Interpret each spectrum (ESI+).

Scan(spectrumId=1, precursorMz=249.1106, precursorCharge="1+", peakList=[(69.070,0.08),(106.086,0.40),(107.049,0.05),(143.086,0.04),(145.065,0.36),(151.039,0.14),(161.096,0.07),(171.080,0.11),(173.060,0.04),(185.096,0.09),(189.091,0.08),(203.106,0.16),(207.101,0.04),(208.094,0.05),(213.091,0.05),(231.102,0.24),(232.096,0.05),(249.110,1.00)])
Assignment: Best ion formula, uncertain: C12H18NaO4+. Another ion of the same compound would help confirm this. Eluted at 160 s.

Scan(spectrumId=2, precursorMz=289.1047, precursorCharge="1+", peakList=[(81.070,0.03,"C6H9+"),(99.081,0.03,"C6H11O+ (C8H7NaO4 lost)"),(113.060,0.04,"C6H9O2+ (C8H9NaO3 lost)"),(114.063,0.03),(151.073,0.06,"C7H12NaO2+ (C7H6O3 lost)"),(163.073,0.12,"C8H12NaO2+ (C6H6O3 lost)"),(165.088,0.10,"C8H14NaO2+ (C6H4O3 lost)"),(183.065,0.04,"C9H11O4+ (C5H7NaO lost)"),(195.099,0.13),(207.101,0.03,"C12H15O3+ (C2H3NaO2 lost)"),(225.112,0.14,"C12H17O4+ (C2HNaO lost)"),(226.116,0.02),(227.011,0.03),(248.089,0.26),(249.111,0.13),(271.060,0.03),(271.094,0.03,"C14H16NaO4+ (H2O lost)"),(289.104,1.00,"C14H18NaO5+ (precursor)")])
Assignment: Best ion formula, uncertain: C14H18NaO5+. Eluted at 161 s.

Scan(spectrumId=3, precursorMz=214.1074, precursorCharge="1+", peakList=[(57.070,0.10,"C4H9+ (C6H7NO4 lost)"),(71.049,0.03),(81.070,0.03),(83.049,0.03),(85.065,0.07,"C5H9O+ (C5H7NO3 lost)"),(86.096,0.11,"C5H12N+ (C5H4O4 lost)"),(129.070,0.08),(139.039,0.03),(145.065,0.07),(154.086,0.03),(157.065,0.44),(169.101,0.03),(172.097,1.00,"C8H14NO3+ (C2H2O lost)"),(173.098,0.07),(196.016,0.03),(196.097,0.03),(197.097,0.03),(214.107,0.21,"C10H16NO4+ (precursor)")])
Assignment: Likely formula C10H15NO4 ([M+H]+, ion C10H16NO4+). Eluted at 162 s.

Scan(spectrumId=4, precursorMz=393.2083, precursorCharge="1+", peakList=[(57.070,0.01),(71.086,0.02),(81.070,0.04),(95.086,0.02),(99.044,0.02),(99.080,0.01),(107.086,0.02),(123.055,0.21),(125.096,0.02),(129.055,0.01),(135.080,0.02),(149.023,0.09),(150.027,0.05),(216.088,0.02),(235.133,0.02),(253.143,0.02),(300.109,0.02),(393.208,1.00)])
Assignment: Small ions: 135.080 C9H11O+, 129.055 C6H9O3+, 125.096 C8H13O+, 123.055 C6H7N2O+, 107.086 C8H11+, 99.080 C6H11O+, 99.044 C5H7O2+, 95.086 C7H11+, 81.070 C6H9+, 71.086 C5H11+, 57.070 C4H9+. Eluted at 163 s.

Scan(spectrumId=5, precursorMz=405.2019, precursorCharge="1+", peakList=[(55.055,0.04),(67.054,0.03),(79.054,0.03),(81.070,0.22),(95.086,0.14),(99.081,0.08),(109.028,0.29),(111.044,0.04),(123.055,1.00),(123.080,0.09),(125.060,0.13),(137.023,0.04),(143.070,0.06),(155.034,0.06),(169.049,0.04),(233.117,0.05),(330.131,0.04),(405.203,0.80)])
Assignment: Ranked ion formulas (unconfirmed): C21H29N2O6+ 0.66. Under C21H29N2O6+: fragments: 233.117 C14H17O3+, 155.034 C7H7O4+, 143.070 C7H11O3+, 137.023 C7H5O3+, 123.080 C8H11O+, 123.055 C6H7N2O+, 111.044 C6H7O2+, 109.028 C6H5O2+, 99.081 C6H11O+, 95.086 C7H11+, 81.070 C6H9+, 55.055 C4H7+. Eluted at 165 s.

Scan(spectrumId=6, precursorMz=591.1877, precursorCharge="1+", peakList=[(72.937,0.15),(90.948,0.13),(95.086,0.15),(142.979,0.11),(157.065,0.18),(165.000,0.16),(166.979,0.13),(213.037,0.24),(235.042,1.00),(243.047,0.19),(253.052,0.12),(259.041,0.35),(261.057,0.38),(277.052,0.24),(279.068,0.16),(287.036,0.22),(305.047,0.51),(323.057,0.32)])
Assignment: Small ions: 95.086 C7H11+. Eluted at 167 s.

Scan(spectrumId=7, precursorMz=205.1226, precursorCharge="1+", peakList=[(99.044,0.17,"C5H7O2+ (C8H10 lost)"),(117.070,0.19,"C9H9+ (C4H8O2 lost)"),(119.086,0.16,"C9H11+ (C4H6O2 lost)"),(129.070,0.22,"C10H9+ (C3H8O2 lost)"),(145.065,0.21,"C10H9O+ (C3H8O lost)"),(145.101,0.24,"C11H13+ (C2H4O2 lost)"),(147.044,0.42,"C9H7O2+ (C4H10 lost)"),(147.080,0.83,"C10H11O+ (C3H6O lost)"),(159.080,0.16,"C11H11O+ (C2H6O lost)"),(159.117,0.19,"C12H15+ (CH2O2 lost)"),(163.075,0.24,"C10H11O2+ (C3H6 lost)"),(163.087,0.16),(177.091,0.23,"C11H13O2+ (C2H4 lost)"),(187.075,1.00),(187.111,0.27,"C13H15O+ (H2O lost)"),(188.034,0.30),(188.069,0.17),(205.122,0.55,"C13H17O2+ (precursor)")])
Assignment: Ion formula C13H17O2+; adduct and structure open. Eluted at 169 s.

Scan(spectrumId=8, precursorMz=368.1606, precursorCharge="1+", peakList=[(81.070,0.02),(91.054,0.05,"C7H7+"),(107.049,0.02),(118.086,0.30,"C5H12NO2+"),(119.049,0.05,"C8H7O+"),(130.065,0.03),(136.076,1.00,"C8H10NO+"),(137.079,0.04),(146.060,0.04,"C9H8NO+"),(159.092,0.06,"C10H11N2+"),(188.071,0.44,"C11H10NO2+ (C9H12N2O2 lost)"),(191.082,0.04),(205.097,0.28,"C11H13N2O2+ (C9H9NO2 lost)"),(257.116,0.02),(260.108,0.03),(275.125,0.07),(323.137,0.03),(368.161,0.12,"C20H22N3O4+ (precursor)")])
Assignment: Likely YW dipeptide, NC(Cc1ccc(O)cc1)C(=O)NC(Cc1c[nH]c2ccccc12)C(=O)O or a close isomer (C20H21N3O4, [M+H]+). Likely class: Carboxylic acids and derivatives. Eluted at 169 s.
Ranked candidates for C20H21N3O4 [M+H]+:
- YW dipeptide, NC(Cc1ccc(O)cc1)C(=O)NC(Cc1c[nH]c2ccccc12)C(=O)O, p=0.73
- none of these, p=0.27

Scan(spectrumId=9, precursorMz=221.0790, precursorCharge="1+", peakList=[(58.065,0.02),(69.034,0.15,"C4H5O+ (C8H8O3 lost)"),(83.049,0.02,"C5H7O+ (C7H6O3 lost)"),(91.054,0.02,"C7H7+ (C5H6O4 lost)"),(109.028,0.02,"C6H5O2+ (C6H8O2 lost)"),(111.044,0.24,"C6H7O2+ (C6H6O2 lost)"),(119.049,0.03,"C8H7O+ (C4H6O3 lost)"),(119.086,0.02,"C9H11+ (C3H2O4 lost)"),(147.080,0.03,"C10H11O+ (C2H2O3 lost)"),(151.074,0.05),(161.060,0.03,"C10H9O2+ (C2H4O2 lost)"),(161.096,0.03),(175.075,0.05,"C11H11O2+ (CH2O2 lost)"),(178.122,0.03),(192.101,0.02),(193.086,0.06,"C11H13O3+ (CO lost)"),(203.069,0.03,"C12H11O3+ (H2O lost)"),(221.080,1.00,"C12H13O4+ (precursor)")])
Assignment: Best ion formula, uncertain: C12H13O4+. Eluted at 174 s.

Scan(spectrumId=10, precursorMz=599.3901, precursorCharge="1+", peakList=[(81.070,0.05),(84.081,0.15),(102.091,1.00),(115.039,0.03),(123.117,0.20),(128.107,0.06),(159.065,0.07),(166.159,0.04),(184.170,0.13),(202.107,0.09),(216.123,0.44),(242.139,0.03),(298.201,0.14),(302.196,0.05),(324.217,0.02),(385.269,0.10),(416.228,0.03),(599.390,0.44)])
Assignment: Ranked ion formulas (unconfirmed): C31H55N2O9+ 0.65. Under C31H55N2O9+: assigned ions: 385.269 C20H37N2O5+, 302.196 C15H28NO5+, 298.201 C16H28NO4+, 216.123 C10H18NO4+, 202.107 C9H16NO4+, 184.170 C11H22NO+, 159.065 C7H11O4+, 128.107 C7H14NO+, 123.117 C9H15+, 102.091 C5H12NO+, 84.081 C5H10N+, 81.070 C6H9+. Eluted at 174 s.

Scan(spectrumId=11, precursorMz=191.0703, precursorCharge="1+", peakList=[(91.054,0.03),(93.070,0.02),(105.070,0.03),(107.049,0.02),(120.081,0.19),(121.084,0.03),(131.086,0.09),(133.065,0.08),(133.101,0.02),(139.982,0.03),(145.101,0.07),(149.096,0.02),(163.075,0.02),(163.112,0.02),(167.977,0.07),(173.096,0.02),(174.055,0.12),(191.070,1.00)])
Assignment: Mass differences fit C3H2O3 to 105.070. Small ions: 131.086 C10H11+, 107.049 C7H7O+, 105.070 C8H9+, 93.070 C7H9+, 91.054 C7H7+. Eluted at 174 s.

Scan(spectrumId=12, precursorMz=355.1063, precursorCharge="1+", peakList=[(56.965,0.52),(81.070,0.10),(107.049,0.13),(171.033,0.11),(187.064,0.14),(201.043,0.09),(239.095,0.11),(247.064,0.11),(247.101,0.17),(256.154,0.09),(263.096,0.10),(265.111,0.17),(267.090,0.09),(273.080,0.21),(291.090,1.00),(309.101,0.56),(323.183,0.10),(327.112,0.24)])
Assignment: Likely calcium adduct ion: CaC15H23O7+. Eluted at 175 s.

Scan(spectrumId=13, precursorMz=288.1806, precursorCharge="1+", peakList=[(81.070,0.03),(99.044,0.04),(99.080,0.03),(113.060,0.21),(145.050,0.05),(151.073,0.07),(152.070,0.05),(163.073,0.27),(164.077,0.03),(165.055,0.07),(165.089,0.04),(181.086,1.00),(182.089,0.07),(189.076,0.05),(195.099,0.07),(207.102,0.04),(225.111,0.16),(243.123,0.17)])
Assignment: Ion formula C14H26NO5+; adduct and structure open. Much of the strong signal is not assigned to this ion. Eluted at 176 s.

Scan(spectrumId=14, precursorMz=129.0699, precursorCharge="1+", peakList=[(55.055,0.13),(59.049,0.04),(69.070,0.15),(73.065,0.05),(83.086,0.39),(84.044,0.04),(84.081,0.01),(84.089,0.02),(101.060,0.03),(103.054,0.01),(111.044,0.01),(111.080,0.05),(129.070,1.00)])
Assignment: Ion formula C10H9+; adduct and structure open. Eluted at 177 s.

Scan(spectrumId=15, precursorMz=225.1121, precursorCharge="1+", peakList=[(119.086,0.17,"C9H11+ (C3H6O4 lost)"),(147.081,0.20,"C10H11O+ (C2H6O3 lost)"),(151.075,0.15,"C9H11O2+ (C3H6O2 lost)"),(152.070,0.15),(155.034,0.13,"C7H7O4+ (C5H10 lost)"),(163.073,0.76),(165.055,0.14,"C9H9O3+ (C3H8O lost)"),(165.090,0.26,"C10H13O2+ (C2H4O2 lost)"),(167.070,0.25,"C9H11O3+ (C3H6O lost)"),(169.086,0.14,"C9H13O3+ (C3H4O lost)"),(175.075,0.18,"C11H11O2+ (CH6O2 lost)"),(179.071,0.17,"C10H11O3+ (C2H6O lost)"),(179.106,0.34,"C11H15O2+ (CH2O2 lost)"),(181.086,0.27,"C10H13O3+ (C2H4O lost)"),(183.065,0.32,"C9H11O4+ (C3H6 lost)"),(184.097,0.23),(207.101,0.55,"C12H15O3+ (H2O lost)"),(225.112,1.00,"C12H17O4+ (precursor)")])
Assignment: Likely formula C12H16O4 ([M+H]+, ion C12H17O4+). Eluted at 178 s.

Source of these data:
Sample origin: Alternaria
MS platform: Q Exactive
Study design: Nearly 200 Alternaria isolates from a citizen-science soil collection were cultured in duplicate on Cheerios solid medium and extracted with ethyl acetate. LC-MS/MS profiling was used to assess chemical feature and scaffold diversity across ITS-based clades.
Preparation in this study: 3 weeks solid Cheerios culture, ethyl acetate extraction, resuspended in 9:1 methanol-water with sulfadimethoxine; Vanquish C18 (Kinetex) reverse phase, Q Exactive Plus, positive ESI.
Extract: ethyl acetate
Material: fungal culture extract
Method: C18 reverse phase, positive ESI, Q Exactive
Time: 3 weeks
Data set: Chemical and Genetic Fungal Diversity
MassIVE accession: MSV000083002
